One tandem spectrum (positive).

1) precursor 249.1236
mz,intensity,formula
86.0601,8,C4H8NO+ (C9H9NO2 lost)
95.0855,11,C7H11+ (C6H6N2O3 lost)
100.0756,10,C5H10NO+ (C8H7NO2 lost)
101.0595,14,C5H9O2+ (C8H8N2O lost)
118.0862,10,C5H12NO2+ (C8H5NO lost)
150.0911,10,C9H12NO+ (C4H5NO2 lost)
163.0864,11,C9H11N2O+ (C4H6O2 lost)
188.1277,11,
203.1184,8,C12H15N2O+ (CH2O2 lost)
208.0602,7,
230.1759,8,
231.0768,30,
232.0612,19,
249.1236,100,precursor
Result: Best ion formula, uncertain: C13H17N2O3+. This ion alone may not settle the call. Observed at 32 s.

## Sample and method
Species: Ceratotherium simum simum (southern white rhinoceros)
Acquired on: Q Exactive
Setting: zoo
Sex: female
Extract: methanol-water (1:1)
Latitude and longitude as deposited: 32.88 N, 117.23 W
Method: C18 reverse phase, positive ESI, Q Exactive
Health: healthy
Material: feces
Project: SD Zoo - Rhino fecal samples 2019
Tags: Rhino, fecal
